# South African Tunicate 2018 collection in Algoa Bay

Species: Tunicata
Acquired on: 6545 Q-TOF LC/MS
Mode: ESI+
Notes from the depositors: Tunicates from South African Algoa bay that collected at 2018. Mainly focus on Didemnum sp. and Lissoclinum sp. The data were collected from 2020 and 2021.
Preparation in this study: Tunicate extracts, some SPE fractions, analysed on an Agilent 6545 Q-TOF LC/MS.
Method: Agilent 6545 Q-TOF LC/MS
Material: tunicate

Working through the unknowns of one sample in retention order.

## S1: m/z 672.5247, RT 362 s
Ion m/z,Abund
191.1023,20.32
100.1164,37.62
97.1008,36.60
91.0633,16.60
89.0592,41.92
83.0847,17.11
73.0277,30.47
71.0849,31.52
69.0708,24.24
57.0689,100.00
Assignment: Tentative composition C34H74NO11+. A better scan would help confirm this.
Candidates for C34H70O11 [M+NH4]+, with the chance of each: CCCCCCCCCCCCCCOCCOCCOCCOCCOCCOCCOCCOCCOCCOCCO: 0.11; something else: 0.89
Peak formulas, by exact mass: 97.1008 C7H13+; 89.0592 C4H9O2+; 83.0847 C6H11+; 73.0277 C3H5O2+; 71.0849 C5H11+; 69.0708 C5H9+; 57.0689 C4H9+

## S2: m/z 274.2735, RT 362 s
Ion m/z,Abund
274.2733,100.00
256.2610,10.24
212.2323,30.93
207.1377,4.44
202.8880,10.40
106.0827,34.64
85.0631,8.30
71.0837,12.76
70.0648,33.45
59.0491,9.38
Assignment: Likely formula C16H35NO2 ([M+H]+, ion C16H36NO2+).

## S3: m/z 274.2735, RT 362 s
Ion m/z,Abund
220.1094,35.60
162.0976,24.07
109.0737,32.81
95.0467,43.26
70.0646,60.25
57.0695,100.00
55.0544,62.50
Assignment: [M+H]+ of C16H35NO2; a weak lead is Lauryldiethanolamine, CCCCCCCCCCCCN(CCO)CCO or something close to it.
Candidates, with the chance of each: Lauryldiethanolamine, CCCCCCCCCCCCN(CCO)CCO as [M+H]+: 0.47; Ethyl myristate, CCCCCCCCCCCCCC(=O)OCC as [M+NH4]+: 0.08; something else: 0.45
Peak formulas, by exact mass: 70.0646 C4H8N+; 57.0695 C4H9+; 55.0544 C4H7+

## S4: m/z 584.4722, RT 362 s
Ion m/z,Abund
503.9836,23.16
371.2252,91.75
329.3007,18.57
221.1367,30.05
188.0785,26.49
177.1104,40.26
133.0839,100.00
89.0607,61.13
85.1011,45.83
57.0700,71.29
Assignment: Tentative composition C30H66NO9+.

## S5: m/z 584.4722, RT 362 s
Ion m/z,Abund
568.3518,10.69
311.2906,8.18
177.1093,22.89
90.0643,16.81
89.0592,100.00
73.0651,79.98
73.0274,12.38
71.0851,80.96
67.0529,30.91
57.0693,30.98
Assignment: [M+NH4]+ of C30H62O9; a weak lead is CCCCCCCCCCCCCCOCCOCCOCCOCCOCCOCCOCCOCCO or something close to it. Likely class: Organooxygen compounds.
Candidates for C30H62O9 [M+NH4]+, with the chance of each: CCCCCCCCCCCCCCOCCOCCOCCOCCOCCOCCOCCOCCO: 0.34; CCCCCCCCCCCCOCCOCCOCCOCCOCCOCCOCCOCCOCC: 0.23; CCCCCCCCCCCCOCC(C)OCC(C)OCCOCCOCCOCCOCCOCCO: 0.03; something else: 0.40
Peak formulas, by exact mass: 89.0592 C4H9O2+; 73.0651 C4H9O+; 73.0274 C3H5O2+; 71.0851 C5H11+; 57.0693 C4H9+

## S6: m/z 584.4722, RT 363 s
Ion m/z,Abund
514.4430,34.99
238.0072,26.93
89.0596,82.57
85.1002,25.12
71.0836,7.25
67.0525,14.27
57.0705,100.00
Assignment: [M+NH4]+ of C30H62O9; a weak lead is CCCCCCCCCCCCCCOCCOCCOCCOCCOCCOCCOCCOCCO or something close to it.
Candidates for C30H62O9 [M+NH4]+, with the chance of each: CCCCCCCCCCCCCCOCCOCCOCCOCCOCCOCCOCCOCCO: 0.63; something else: 0.37
Peak formulas, by exact mass: 89.0596 C4H9O2+; 85.1002 C6H13+; 57.0705 C4H9+

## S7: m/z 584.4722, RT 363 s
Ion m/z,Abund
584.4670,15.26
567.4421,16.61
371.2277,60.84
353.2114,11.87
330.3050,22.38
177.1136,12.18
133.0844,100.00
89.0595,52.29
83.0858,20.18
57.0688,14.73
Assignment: Tentative composition C30H66NO9+. A better scan would help confirm this.

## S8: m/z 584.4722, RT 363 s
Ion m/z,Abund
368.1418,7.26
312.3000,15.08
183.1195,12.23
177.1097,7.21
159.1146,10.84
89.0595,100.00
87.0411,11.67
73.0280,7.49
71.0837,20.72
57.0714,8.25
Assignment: Likely formula C30H62O9 ([M+NH4]+, ion C30H66NO9+).
Candidates for C30H62O9 [M+NH4]+, with the chance of each: CCCCCCCCCCCCCCOCCOCCOCCOCCOCCOCCOCCOCCO: 0.46; something else: 0.54
Peak formulas, by exact mass: 89.0595 C4H9O2+; 73.0280 C3H5O2+

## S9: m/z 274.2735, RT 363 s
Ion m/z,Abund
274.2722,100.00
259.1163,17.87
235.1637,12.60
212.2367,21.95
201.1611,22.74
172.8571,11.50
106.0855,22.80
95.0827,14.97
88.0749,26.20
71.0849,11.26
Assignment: Ion formula C16H36NO2+; adduct and structure open.

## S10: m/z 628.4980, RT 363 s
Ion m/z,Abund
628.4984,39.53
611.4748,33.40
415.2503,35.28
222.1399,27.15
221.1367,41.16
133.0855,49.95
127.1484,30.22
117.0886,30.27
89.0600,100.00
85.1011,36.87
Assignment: Likely formula C32H66O10 ([M+NH4]+, ion C32H70NO10+). Likely class: Organooxygen compounds.
Candidates for C32H66O10 [M+NH4]+, with the chance of each: CCCCCCCCCCCCCCOCCOCCOCCOCCOCCOCCOCCOCCOCCO: 0.30; CCCCCCCCOCCOCCOCCOCCOCCOCCOCCOCCOCCOCCCCCC: 0.16; CCCCCCCCCCCCOCCCCOCCOCCOCCOCCOCCOCCOCCOCCO: 0.04; CCCCCCCOCCOCCOCCOCCOCCOCCOCCOCCOCCOCCCCCCC: 0.03; CCCCCCCCCCCCCOCCOCCOCCOCCOCCOCCOCCOCCOCCCO: 0.03; something else: 0.44
Peak formulas, by exact mass: 628.4984 precursor; 611.4748 C32H67O10+ loss of NH3; 222.1399 C17H18+•; 133.0855 C6H13O3+; 127.1484 C9H19+; 89.0600 C4H9O2+; 85.1011 C6H13+

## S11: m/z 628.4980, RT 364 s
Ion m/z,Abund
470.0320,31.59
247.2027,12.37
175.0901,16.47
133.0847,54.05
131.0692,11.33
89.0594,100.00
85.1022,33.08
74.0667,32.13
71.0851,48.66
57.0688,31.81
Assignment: Ion formula C32H70NO10+; adduct and structure open. A better scan would help confirm this.

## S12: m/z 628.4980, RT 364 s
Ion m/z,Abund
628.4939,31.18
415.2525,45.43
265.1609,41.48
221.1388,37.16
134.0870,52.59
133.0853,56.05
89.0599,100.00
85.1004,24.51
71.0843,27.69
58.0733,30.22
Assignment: Tentative composition C32H70NO10+. Likely class: Organooxygen compounds.
Peak formulas, by exact mass: 628.4939 precursor; 415.2525 C18H39O10+; 221.1388 C10H21O5+; 133.0853 C6H13O3+; 89.0599 C4H9O2+; 85.1004 C6H13+

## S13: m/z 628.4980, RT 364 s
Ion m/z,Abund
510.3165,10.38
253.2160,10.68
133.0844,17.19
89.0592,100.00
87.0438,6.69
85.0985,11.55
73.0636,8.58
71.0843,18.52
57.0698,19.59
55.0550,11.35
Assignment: Likely formula C32H66O10 ([M+NH4]+, ion C32H70NO10+). Likely class: Organooxygen compounds.
Candidates for C32H66O10 [M+NH4]+, with the chance of each: CCCCCCCCCCCCCCOCCOCCOCCOCCOCCOCCOCCOCCOCCO: 0.30; something else: 0.70
Peak formulas, by exact mass: 253.2160 C16H29O2+; 89.0592 C4H9O2+; 87.0438 C4H7O2+; 57.0698 C4H9+; 55.0550 C4H7+

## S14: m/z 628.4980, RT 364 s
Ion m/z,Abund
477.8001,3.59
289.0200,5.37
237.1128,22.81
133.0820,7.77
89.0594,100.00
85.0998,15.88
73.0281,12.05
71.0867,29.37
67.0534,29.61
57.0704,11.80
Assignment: [M+NH4]+ of C32H66O10; a weak lead is CCCCCCCCCCCCOCCCCOCCOCCOCCOCCOCCOCCOCCOCCO or something close to it. Likely class: Organooxygen compounds.
Candidates for C32H66O10 [M+NH4]+, with the chance of each: CCCCCCCCCCCCCCOCCOCCOCCOCCOCCOCCOCCOCCOCCO: 0.30; CCCCCCCCCCCCOCCCCOCCOCCOCCOCCOCCOCCOCCOCCO: 0.03; something else: 0.67
Peak formulas, by exact mass: 237.1128 C13H17O4+; 89.0594 C4H9O2+; 73.0281 C3H5O2+; 67.0534 C5H7+; 57.0704 C4H9+

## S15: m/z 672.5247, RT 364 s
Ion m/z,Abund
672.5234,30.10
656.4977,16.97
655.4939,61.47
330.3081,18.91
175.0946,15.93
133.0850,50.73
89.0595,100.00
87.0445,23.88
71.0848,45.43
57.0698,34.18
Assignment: Likely formula C34H70O11 ([M+NH4]+, ion C34H74NO11+).
Candidates for C34H70O11 [M+NH4]+, with the chance of each: CCCCCCCCCCCCCCOCCOCCOCCOCCOCCOCCOCCOCCOCCOCCO: 0.18; something else: 0.82
Peak formulas, by exact mass: 672.5234 precursor; 133.0850 C6H13O3+; 89.0595 C4H9O2+; 87.0445 C4H7O2+; 71.0848 C5H11+; 57.0698 C4H9+

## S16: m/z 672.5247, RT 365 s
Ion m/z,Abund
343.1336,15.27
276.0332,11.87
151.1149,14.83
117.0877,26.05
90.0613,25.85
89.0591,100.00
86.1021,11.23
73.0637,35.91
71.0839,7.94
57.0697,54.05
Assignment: Tentative composition C34H74NO11+. A better scan would help confirm this.
Candidates for C34H70O11 [M+NH4]+, with the chance of each: CCCCCCCCCCCCCCOCCOCCOCCOCCOCCOCCOCCOCCOCCOCCO: 0.11; something else: 0.89
Peak formulas, by exact mass: 89.0591 C4H9O2+; 57.0697 C4H9+

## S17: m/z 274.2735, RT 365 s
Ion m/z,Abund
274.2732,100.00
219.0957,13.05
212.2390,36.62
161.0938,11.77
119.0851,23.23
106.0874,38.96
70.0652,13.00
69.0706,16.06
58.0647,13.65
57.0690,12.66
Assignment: Likely formula C16H35NO2 ([M+H]+, ion C16H36NO2+).

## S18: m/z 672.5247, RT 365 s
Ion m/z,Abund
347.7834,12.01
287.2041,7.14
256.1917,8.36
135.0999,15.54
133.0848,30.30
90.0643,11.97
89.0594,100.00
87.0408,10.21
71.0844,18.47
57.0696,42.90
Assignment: Tentative composition C34H74NO11+. A better scan would help confirm this.
Candidates for C34H70O11 [M+NH4]+, with the chance of each: CCCCCCCCCCCCCCOCCOCCOCCOCCOCCOCCOCCOCCOCCOCCO: 0.11; something else: 0.89
Peak formulas, by exact mass: 256.1917 C14H26NO3+; 89.0594 C4H9O2+; 57.0696 C4H9+

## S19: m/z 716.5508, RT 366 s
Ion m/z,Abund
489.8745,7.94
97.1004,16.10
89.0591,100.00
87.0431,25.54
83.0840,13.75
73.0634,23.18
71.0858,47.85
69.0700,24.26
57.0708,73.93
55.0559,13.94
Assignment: Tentative composition C36H78NO12+.
Candidates for C36H74O12 [M+NH4]+, with the chance of each: CCCCCCCCCCCCCCOCCOCCOCCOCCOCCOCCOCCOCCOCCOCCOCCO: 0.36; something else: 0.64
Peak formulas, by exact mass: 97.1004 C7H13+; 89.0591 C4H9O2+; 87.0431 C4H7O2+; 71.0858 C5H11+; 69.0700 C5H9+; 57.0708 C4H9+

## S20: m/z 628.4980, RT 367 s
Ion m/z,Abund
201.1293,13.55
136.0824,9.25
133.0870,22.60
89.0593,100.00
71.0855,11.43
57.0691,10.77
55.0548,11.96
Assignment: [M+NH4]+ of C32H66O10; a weak lead is CCCCCCCCCCCCCCOCCOCCOCCOCCOCCOCCOCCOCCOCCO or something close to it. Likely class: Organooxygen compounds.
Candidates for C32H66O10 [M+NH4]+, with the chance of each: CCCCCCCCCCCCCCOCCOCCOCCOCCOCCOCCOCCOCCOCCO: 0.47; something else: 0.53
Peak formulas, by exact mass: 89.0593 C4H9O2+; 71.0855 C5H11+; 57.0691 C4H9+; 55.0548 C4H7+

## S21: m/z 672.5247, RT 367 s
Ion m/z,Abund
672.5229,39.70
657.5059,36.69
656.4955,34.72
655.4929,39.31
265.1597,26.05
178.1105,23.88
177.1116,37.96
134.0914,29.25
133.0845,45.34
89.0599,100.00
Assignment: Tentative composition C34H74NO11+.

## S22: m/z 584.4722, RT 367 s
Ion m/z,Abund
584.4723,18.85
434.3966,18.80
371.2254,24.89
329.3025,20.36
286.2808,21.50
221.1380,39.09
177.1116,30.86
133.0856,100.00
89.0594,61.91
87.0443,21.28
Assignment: [M+NH4]+ of C30H62O9; a weak lead is CCCCCCCCCCCCCCOCCOCCOCCOCCOCCOCCOCCOCCO or something close to it. Likely class: Organooxygen compounds.
Candidates for C30H62O9 [M+NH4]+, with the chance of each: CCCCCCCCCCCCCCOCCOCCOCCOCCOCCOCCOCCOCCO: 0.69; something else: 0.31
Peak formulas, by exact mass: 584.4723 precursor; 434.3966 C28H52NO2+; 371.2254 C16H35O9+; 221.1380 C10H21O5+; 133.0856 C6H13O3+; 89.0594 C4H9O2+; 87.0443 C4H7O2+

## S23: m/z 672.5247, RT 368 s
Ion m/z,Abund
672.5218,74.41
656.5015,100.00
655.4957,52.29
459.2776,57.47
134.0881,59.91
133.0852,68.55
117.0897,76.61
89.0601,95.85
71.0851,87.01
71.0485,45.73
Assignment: Likely formula C34H70O11 ([M+NH4]+, ion C34H74NO11+). Likely class: Organooxygen compounds.
Candidates for C34H70O11 [M+NH4]+, with the chance of each: CCCCCCCCCCCCCCOCCOCCOCCOCCOCCOCCOCCOCCOCCOCCO: 0.38; CCCCCCCOCCOCCOCCOCCOCCOCCOCCOCCOCCOCCOCCCCCCC: 0.05; CCCCCCCCOCCOCCOCCOCCOCCOCCOCCOCCOCCOCCOCCCCCC: 0.04; CCCCCCCCCCOCCOCCOCCOCCOCCOCCOCCOCCOCCOCCOCCCC: 0.04; something else: 0.49
Peak formulas, by exact mass: 672.5218 precursor; 655.4957 C34H71O11+ loss of NH3; 459.2776 C20H43O11+; 133.0852 C6H13O3+; 89.0601 C4H9O2+; 71.0851 C5H11+; 71.0485 C4H7O+

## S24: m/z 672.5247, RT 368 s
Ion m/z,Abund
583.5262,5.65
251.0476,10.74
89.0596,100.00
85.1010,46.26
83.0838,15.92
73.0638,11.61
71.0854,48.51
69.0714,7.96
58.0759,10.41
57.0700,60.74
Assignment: Likely formula C34H70O11 ([M+NH4]+, ion C34H74NO11+).
Candidates for C34H70O11 [M+NH4]+, with the chance of each: CCCCCCCCCCCCCCOCCOCCOCCOCCOCCOCCOCCOCCOCCOCCO: 0.46; CCCCCCCCCCCCOCCOCCOCCOCCOCCOCCOCCOCCOCCOCCOCC: 0.09; something else: 0.45
Peak formulas, by exact mass: 89.0596 C4H9O2+; 85.1010 C6H13+; 73.0638 C4H9O+; 71.0854 C5H11+; 57.0700 C4H9+

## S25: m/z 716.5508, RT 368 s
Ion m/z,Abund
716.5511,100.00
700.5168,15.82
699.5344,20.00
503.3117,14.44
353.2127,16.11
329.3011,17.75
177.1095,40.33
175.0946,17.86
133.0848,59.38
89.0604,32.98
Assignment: Tentative composition C36H78NO12+.

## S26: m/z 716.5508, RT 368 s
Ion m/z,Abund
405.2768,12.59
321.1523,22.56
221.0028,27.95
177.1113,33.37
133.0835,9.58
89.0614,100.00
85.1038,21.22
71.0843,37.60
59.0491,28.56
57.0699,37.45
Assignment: Tentative composition C36H78NO12+. A better scan would help confirm this.

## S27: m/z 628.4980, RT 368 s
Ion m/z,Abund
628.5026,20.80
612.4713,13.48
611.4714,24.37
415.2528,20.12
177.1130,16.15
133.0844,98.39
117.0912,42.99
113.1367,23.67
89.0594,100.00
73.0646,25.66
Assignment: Likely formula C32H66O10 ([M+NH4]+, ion C32H70NO10+).
Candidates for C32H66O10 [M+NH4]+, with the chance of each: CCCCCCCCCCCCCCOCCOCCOCCOCCOCCOCCOCCOCCOCCO: 0.39; CCCCCCCCOCCOCCOCCOCCOCCOCCOCCOCCOCCOCCCCCC: 0.04; something else: 0.57
Peak formulas, by exact mass: 628.5026 precursor; 612.4713 C31H66NO10+ loss of CH4; 611.4714 C32H67O10+ loss of NH3; 415.2528 C18H39O10+; 117.0912 C6H13O2+; 89.0594 C4H9O2+; 73.0646 C4H9O+

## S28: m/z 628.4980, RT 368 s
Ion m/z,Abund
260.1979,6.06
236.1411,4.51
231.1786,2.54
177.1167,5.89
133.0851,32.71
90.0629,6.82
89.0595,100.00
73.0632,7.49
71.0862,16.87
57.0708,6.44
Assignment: Likely formula C32H66O10 ([M+NH4]+, ion C32H70NO10+). Likely class: Organooxygen compounds.
Candidates for C32H66O10 [M+NH4]+, with the chance of each: CCCCCCCCCCCCCCOCCOCCOCCOCCOCCOCCOCCOCCOCCO: 0.30; something else: 0.70
Peak formulas, by exact mass: 133.0851 C6H13O3+; 89.0595 C4H9O2+; 71.0862 C5H11+; 57.0708 C4H9+

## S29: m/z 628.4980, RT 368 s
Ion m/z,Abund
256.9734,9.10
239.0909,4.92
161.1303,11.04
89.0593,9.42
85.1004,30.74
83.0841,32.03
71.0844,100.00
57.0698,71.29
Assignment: Ion formula C32H70NO10+; adduct and structure open. A better scan would help confirm this.

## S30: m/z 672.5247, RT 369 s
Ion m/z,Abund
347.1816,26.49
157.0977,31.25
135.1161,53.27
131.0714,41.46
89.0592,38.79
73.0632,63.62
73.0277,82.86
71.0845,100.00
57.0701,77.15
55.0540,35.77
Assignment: Tentative composition C34H74NO11+. A better scan would help confirm this.
Candidates for C34H70O11 [M+NH4]+, with the chance of each: CCCCCCCCCCCCCCOCCOCCOCCOCCOCCOCCOCCOCCOCCOCCO: 0.11; something else: 0.89
Peak formulas, by exact mass: 135.1161 C10H15+; 89.0592 C4H9O2+; 73.0277 C3H5O2+; 57.0701 C4H9+; 55.0540 C4H7+
